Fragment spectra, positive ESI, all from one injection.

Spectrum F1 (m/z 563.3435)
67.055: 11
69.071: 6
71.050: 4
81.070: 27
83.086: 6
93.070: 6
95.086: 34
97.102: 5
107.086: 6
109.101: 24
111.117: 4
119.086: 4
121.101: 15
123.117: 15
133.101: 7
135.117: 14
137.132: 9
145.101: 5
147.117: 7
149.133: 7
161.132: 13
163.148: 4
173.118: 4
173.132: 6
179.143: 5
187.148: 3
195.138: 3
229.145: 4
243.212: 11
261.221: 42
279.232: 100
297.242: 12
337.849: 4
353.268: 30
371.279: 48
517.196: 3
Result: Tentative composition C28H51O11+. Observed at 5.4 min.
Peaks:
  m/z 67.055 C5H7+
  m/z 69.071 C5H9+
  m/z 71.050 C4H7O+
  m/z 81.070 C6H9+
  m/z 83.086 C6H11+
  m/z 93.070 C7H9+
  m/z 95.086 C7H11+
  m/z 97.102 C7H13+
  m/z 107.086 C8H11+
  m/z 109.101 C8H13+
  m/z 119.086 C9H11+
  m/z 121.101 C9H13+
  m/z 123.117 C9H15+
  m/z 133.101 C10H13+
  m/z 135.117 C10H15+
  m/z 137.132 C10H17+
  m/z 145.101 C11H13+
  m/z 147.117 C11H15+
  m/z 149.133 C11H17+
  m/z 161.132 C12H17+
  m/z 163.148 C12H19+
  m/z 173.132 C13H17+
  m/z 179.143 C12H19O+
  m/z 243.212 C18H27+
  m/z 261.221 C18H29O+
  m/z 279.232 C18H31O2+
  m/z 353.268 C21H37O4+
  m/z 371.279 C21H39O5+

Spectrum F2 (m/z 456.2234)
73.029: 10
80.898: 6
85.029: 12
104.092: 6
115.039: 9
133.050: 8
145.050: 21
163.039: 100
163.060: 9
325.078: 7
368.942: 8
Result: Tentative composition C22H34NO9+. Observed at 5.9 min.
Peaks:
  m/z 73.029 C3H5O2+
  m/z 85.029 C4H5O2+
  m/z 115.039 C5H7O3+
  m/z 133.050 C5H9O4+
  m/z 145.050 C6H9O4+
  m/z 163.039 C9H7O3+
  m/z 163.060 C6H11O5+

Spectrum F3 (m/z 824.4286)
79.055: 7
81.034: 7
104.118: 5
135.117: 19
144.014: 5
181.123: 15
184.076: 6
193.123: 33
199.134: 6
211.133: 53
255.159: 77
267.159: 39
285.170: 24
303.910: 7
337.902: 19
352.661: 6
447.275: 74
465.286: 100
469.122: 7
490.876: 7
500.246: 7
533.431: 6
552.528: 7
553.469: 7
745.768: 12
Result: Tentative composition C38H66NO18+. Observed at 6.0 min.
Peaks:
  m/z 79.055 C6H7+
  m/z 81.034 C5H5O+
  m/z 135.117 C10H15+
  m/z 144.014 CH6NO7+
  m/z 181.123 C11H17O2+
  m/z 184.076 C12H10NO+
  m/z 193.123 C12H17O2+
  m/z 211.133 C12H19O3+
  m/z 255.159 C14H23O4+
  m/z 267.159 C15H23O4+
  m/z 285.170 C15H25O5+
  m/z 447.275 C26H39O6+
  m/z 465.286 C26H41O7+

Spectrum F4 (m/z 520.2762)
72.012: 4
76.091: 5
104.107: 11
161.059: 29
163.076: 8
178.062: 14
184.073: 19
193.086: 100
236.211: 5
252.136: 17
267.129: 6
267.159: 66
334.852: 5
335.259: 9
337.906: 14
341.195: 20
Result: Ion C24H42NO11+, likely [M+NH4]+ of C24H38O11; structure open. This scan alone may not settle the call. Observed at 6.1 min.
Peaks:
  m/z 161.059 C10H9O2+
  m/z 163.076 C10H11O2+
  m/z 178.062 C10H10O3+•
  m/z 184.073 C9H12O4+•
  m/z 193.086 C11H13O3+
  m/z 252.136 C14H20O4+•
  m/z 267.159 C15H23O4+
  m/z 335.259 C21H35O3+
  m/z 341.195 C18H29O6+

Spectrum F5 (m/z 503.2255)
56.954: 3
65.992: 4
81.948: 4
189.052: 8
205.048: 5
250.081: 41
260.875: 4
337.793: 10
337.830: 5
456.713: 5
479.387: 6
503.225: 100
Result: Tentative composition C25H36NaO9+. Another ion of the same compound would help confirm this. Observed at 6.2 min.
Peaks:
  m/z 189.052 C9H10NaO3+
  m/z 205.048 C9H10NaO4+
  m/z 250.081 C11H15NaO5+•
  m/z 503.225 C25H36NaO9+ (precursor)

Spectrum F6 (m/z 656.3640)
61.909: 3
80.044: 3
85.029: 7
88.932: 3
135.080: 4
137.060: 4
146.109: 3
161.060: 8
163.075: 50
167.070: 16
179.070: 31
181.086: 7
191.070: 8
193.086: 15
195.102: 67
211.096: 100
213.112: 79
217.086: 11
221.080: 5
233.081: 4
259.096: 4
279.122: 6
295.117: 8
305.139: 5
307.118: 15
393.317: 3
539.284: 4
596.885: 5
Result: Ranked ion formulas (unconfirmed): C33H54NO12+, score 0.72. Top candidate: [M+NH4]+ of C33H50O12. Assuming C33H54NO12+: main product ions: 307.118 C16H19O6+, 305.139 C17H21O5+, 295.117 C15H19O6+, 217.086 C13H13O3+, 213.112 C11H17O4+, 211.096 C11H15O4+, 195.102 C11H15O3+, 193.086 C11H13O3+, 191.070 C11H11O3+, 181.086 C10H13O3+, 179.070 C10H11O3+, 167.070 C9H11O3+, 163.075 C10H11O2+, 161.060 C10H9O2+, 137.060 C8H9O2+, 135.080 C9H11O+, 85.029 C4H5O2+. Observed at 6.8 min.

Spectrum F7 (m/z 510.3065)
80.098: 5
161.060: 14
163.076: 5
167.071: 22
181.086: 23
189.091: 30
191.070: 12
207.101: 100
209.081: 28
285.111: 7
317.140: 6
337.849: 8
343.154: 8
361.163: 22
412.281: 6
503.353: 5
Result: Ion C27H44NO8+, likely [M+NH4]+ of C27H40O8; structure open. Observed at 6.8 min.
Peaks:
  m/z 161.060 C10H9O2+
  m/z 163.076 C10H11O2+
  m/z 167.071 C9H11O3+
  m/z 181.086 C10H13O3+
  m/z 189.091 C12H13O2+
  m/z 191.070 C11H11O3+
  m/z 207.101 C12H15O3+
  m/z 209.081 C11H13O4+

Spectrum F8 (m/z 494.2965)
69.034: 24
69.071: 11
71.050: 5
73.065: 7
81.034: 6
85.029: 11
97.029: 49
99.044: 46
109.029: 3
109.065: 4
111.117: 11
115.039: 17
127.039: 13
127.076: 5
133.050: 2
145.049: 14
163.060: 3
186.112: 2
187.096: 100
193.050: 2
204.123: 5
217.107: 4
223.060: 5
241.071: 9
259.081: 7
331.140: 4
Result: Tentative composition C23H44NO10+. Another ion of the same compound would help confirm this. Observed at 6.9 min.
Peaks:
  m/z 69.034 C4H5O+
  m/z 69.071 C5H9+
  m/z 71.050 C4H7O+
  m/z 73.065 C4H9O+
  m/z 81.034 C5H5O+
  m/z 85.029 C4H5O2+
  m/z 97.029 C5H5O2+
  m/z 99.044 C5H7O2+
  m/z 111.117 C8H15+
  m/z 115.039 C5H7O3+
  m/z 127.039 C6H7O3+
  m/z 127.076 C7H11O2+
  m/z 145.049 C6H9O4+
  m/z 187.096 C9H15O4+
  m/z 204.123 C9H18NO4+
  m/z 223.060 C11H11O5+
  m/z 241.071 C11H13O6+
  m/z 259.081 C11H15O7+

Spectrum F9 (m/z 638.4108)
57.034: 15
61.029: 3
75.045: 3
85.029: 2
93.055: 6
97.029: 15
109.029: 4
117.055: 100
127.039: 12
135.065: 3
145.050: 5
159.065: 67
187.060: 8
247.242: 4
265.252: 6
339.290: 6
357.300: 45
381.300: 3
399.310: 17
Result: Ranked ion formulas (unconfirmed): C31H60NO12+, score 0.64. Assuming C31H60NO12+: fragment formulas: 399.310 C23H43O5+, 357.300 C21H41O4+, 339.290 C21H39O3+, 265.252 C18H33O+, 247.242 C18H31+, 187.060 C8H11O5+, 159.065 C7H11O4+, 145.050 C6H9O4+, 127.039 C6H7O3+, 117.055 C5H9O3+, 109.029 C6H5O2+, 97.029 C5H5O2+, 93.055 C3H9O3+, 57.034 C3H5O+. Observed at 7.7 min.

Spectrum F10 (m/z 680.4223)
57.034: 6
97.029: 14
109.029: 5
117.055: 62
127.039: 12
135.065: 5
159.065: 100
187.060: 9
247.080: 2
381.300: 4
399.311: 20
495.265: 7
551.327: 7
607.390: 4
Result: Fragments with one fitting formula: 159.065 C7H11O4+, 135.065 C5H11O4+, 127.039 C6H7O3+, 117.055 C5H9O3+, 109.029 C6H5O2+, 97.029 C5H5O2+. Observed at 8.2 min.

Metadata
Organism or sample type: Loropetalum chinense
Instrument: Orbitrap Fusion
Study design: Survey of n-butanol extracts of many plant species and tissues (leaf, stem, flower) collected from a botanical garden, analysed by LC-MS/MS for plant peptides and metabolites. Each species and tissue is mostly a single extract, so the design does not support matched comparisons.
Material: leaf
Setting: botanical garden, adult live plants
Data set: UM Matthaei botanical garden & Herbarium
Tags: Plant peptides
Accession: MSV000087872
